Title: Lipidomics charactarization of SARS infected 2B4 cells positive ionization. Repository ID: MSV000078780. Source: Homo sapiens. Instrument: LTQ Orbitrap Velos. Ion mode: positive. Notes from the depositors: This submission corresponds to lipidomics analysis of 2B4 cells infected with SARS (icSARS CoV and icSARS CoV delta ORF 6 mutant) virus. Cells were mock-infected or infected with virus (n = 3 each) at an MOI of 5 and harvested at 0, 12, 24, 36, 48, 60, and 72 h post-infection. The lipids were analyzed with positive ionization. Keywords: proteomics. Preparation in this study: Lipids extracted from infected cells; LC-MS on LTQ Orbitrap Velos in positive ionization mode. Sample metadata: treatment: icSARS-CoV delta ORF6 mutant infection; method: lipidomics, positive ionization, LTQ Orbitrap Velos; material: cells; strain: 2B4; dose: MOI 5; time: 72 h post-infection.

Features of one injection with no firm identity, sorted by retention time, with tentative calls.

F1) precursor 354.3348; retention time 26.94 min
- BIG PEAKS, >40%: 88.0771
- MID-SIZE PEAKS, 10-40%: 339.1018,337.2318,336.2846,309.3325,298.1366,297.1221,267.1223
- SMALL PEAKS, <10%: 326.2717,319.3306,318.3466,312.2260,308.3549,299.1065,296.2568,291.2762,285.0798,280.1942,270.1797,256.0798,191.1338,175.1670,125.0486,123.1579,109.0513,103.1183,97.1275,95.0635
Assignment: Ion formula probably C22H44NO2+. This scan alone may not settle the call.

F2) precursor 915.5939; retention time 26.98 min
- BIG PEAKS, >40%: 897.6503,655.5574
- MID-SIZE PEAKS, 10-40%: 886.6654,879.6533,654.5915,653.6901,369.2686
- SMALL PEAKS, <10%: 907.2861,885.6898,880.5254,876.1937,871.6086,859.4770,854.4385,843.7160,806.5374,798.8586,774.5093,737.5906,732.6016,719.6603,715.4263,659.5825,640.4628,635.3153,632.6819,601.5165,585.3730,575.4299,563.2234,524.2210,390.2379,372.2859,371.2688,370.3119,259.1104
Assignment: Tentatively the lipid PI 40:4 (C49H87O13P, [M+H]+). This scan alone may not settle the call. Confidence 0.68.
Fragment ions: m/z 563.2234 C25H40O12P+ | m/z 635.3153 C30H52O12P+ | m/z 654.5915 C44H78O3+•

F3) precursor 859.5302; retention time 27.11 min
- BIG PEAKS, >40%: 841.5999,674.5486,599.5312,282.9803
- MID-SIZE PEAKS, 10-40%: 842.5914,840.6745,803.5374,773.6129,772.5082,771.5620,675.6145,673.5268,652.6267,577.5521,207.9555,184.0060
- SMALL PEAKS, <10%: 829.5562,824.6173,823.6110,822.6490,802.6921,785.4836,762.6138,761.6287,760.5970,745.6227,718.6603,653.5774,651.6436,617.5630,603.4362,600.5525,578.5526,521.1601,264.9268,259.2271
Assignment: Ion formula probably C43H81NaO13P+. This scan alone may not settle the call.

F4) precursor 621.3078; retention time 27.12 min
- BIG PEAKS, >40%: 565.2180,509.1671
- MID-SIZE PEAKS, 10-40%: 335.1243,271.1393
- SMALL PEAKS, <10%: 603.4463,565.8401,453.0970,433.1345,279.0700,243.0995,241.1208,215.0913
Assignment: Ion formula C33H51O7P2+; adduct and structure open. This scan alone may not settle the call. Much of the strong signal is not assigned to this ion.

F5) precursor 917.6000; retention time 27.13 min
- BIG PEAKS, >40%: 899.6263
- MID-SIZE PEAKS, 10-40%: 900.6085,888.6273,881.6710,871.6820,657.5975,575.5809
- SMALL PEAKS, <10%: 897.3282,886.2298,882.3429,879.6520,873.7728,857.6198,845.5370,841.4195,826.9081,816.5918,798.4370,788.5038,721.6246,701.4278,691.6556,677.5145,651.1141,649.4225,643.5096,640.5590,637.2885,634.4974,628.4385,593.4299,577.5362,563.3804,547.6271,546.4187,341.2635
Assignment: Ion formula probably C49H88O13P+. The selected precursor is its M+2 isotope peak.

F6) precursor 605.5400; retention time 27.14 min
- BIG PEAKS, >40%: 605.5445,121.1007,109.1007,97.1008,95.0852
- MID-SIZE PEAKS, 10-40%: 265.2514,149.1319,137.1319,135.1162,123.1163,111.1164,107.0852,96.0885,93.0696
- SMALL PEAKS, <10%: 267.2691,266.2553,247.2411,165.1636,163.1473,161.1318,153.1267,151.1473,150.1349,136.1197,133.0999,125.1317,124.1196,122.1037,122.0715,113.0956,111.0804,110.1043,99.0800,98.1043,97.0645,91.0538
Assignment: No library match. No confident formula. Low-mass fragments fit 165.1636 C12H21+, 163.1473 C12H19+, 153.1267 C10H17O+, 151.1473 C11H19+, 149.1319 C11H17+, 137.1319 C10H17+, 135.1162 C10H15+, 123.1163 C9H15+, 121.1007 C9H13+, 111.1164 C8H15+, 109.1007 C8H13+, 107.0852 C8H11+, 97.1008 C7H13+, 95.0852 C7H11+, 93.0696 C7H9+.

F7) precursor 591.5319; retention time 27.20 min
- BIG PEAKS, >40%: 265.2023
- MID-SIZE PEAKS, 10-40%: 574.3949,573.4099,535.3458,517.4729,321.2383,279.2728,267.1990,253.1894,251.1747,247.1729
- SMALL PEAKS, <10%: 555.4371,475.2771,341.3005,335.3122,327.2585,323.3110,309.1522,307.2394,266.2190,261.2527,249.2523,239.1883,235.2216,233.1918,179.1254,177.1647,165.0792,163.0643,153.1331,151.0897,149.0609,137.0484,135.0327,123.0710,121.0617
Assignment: Ion formula C38H71O4+; adduct and structure open. This scan alone may not settle the call.

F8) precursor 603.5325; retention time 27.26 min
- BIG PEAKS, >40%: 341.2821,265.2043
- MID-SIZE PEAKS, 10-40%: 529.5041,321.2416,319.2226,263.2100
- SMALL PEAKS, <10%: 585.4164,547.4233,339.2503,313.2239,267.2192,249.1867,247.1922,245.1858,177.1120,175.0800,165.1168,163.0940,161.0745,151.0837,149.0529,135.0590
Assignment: Ion formula probably C39H71O4+. This scan alone may not settle the call. Much of the strong signal is not assigned to this ion.

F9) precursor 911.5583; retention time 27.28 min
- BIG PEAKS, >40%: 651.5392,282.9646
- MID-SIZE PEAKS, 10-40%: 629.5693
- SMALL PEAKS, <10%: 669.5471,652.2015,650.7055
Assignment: Likely the lipid PI 38:3 (C47H85O13P, [M+Na]+). This scan alone may not settle the call. Confidence 0.75.
Fragment ions: m/z 629.5693 C38H77O6+ | m/z 651.5392 C36H75O9+

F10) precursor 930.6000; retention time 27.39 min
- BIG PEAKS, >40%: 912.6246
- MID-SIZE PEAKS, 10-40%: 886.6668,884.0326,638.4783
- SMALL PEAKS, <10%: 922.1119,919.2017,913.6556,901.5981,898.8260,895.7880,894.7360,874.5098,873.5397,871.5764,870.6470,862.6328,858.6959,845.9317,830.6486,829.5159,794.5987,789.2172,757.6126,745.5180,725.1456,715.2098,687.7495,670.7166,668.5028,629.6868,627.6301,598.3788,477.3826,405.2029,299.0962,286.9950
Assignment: Ion formula probably C49H89NO13P+. Another ion of the same compound would help confirm this. Much of the strong signal is not assigned to this ion.

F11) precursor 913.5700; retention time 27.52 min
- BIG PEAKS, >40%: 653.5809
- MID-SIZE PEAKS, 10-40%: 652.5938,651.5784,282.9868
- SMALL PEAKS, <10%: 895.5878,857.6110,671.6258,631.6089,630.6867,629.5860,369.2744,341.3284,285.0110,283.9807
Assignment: C47H87NaO13P+; most likely C47H87O13P as [M+Na]+. No structure assigned. This scan alone may not settle the call. Confidence 0.76.
Fragment ions: m/z 651.5784 C39H81NaO3P+ | m/z 653.5809 C42H78NaO3+

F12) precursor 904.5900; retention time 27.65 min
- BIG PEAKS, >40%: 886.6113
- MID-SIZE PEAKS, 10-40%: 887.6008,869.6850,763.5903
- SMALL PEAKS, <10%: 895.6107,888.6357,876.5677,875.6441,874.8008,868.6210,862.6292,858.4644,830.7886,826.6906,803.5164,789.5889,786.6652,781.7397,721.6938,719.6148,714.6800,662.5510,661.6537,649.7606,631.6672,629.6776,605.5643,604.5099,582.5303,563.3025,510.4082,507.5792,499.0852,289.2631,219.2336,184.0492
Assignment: Ion formula probably C47H87NO13P+. This scan alone may not settle the call. Much of the strong signal is not assigned to this ion.

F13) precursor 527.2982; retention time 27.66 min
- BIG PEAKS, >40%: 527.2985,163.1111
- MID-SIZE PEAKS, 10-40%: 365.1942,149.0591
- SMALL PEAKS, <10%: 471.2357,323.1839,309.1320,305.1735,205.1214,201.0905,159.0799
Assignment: C31H43O7+; most likely C31H42O7 as [M+H]+. No structure assigned. Confidence 0.86.
Fragment ions: m/z 149.0591 C9H9O2+ | m/z 159.0799 C11H11O+ | m/z 163.1111 C11H15O+ | m/z 205.1214 C13H17O2+ | m/z 365.1942 C20H29O6+ | m/z 471.2357 C27H35O7+ loss of C4H8 | m/z 527.2985 C31H43O7+ precursor
Candidates, with the chance of each: CC(C)(C)c1cc(CCC(=O)OCC2(COC(=O)CCc3ccc(O)c(C(C)(C)C)c3)COC2)ccc1O as [M+H]+ (in silico): 0.17 | CC(C)(C)c1cc(CCC(=O)OCC(CO)(CO)COC(=O)CCc2ccc(O)c(C(C)(C)C)c2)ccc1O as [M+H-H2O]+: 0.10 | other: 0.73

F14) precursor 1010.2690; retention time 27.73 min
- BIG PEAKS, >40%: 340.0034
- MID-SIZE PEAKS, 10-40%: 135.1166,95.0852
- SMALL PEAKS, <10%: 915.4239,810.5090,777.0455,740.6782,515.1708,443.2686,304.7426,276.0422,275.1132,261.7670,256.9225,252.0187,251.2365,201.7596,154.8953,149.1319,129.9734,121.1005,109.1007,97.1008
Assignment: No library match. No confident formula. Low-mass fragments fit 149.1319 C11H17+, 135.1166 C10H15+, 121.1005 C9H13+, 109.1007 C8H13+, 97.1008 C7H13+, 95.0852 C7H11+.

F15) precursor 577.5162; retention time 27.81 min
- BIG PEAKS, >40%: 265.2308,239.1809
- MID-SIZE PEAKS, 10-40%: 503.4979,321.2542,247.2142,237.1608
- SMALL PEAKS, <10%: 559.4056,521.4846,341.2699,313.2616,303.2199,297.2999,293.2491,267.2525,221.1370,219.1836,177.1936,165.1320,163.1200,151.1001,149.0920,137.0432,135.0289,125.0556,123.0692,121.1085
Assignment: Ion formula C37H69O4+; adduct and structure open. This scan alone may not settle the call.

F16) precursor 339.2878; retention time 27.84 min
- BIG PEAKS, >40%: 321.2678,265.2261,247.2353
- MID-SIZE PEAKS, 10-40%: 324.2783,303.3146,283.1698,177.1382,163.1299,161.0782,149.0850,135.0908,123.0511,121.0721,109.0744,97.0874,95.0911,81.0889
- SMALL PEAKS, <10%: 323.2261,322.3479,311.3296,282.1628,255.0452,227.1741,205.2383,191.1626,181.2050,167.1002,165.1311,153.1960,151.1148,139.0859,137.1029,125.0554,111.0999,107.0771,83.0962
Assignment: Ion formula C21H39O3+; adduct and structure open. This scan alone may not settle the call. Much of the strong signal is not assigned to this ion.
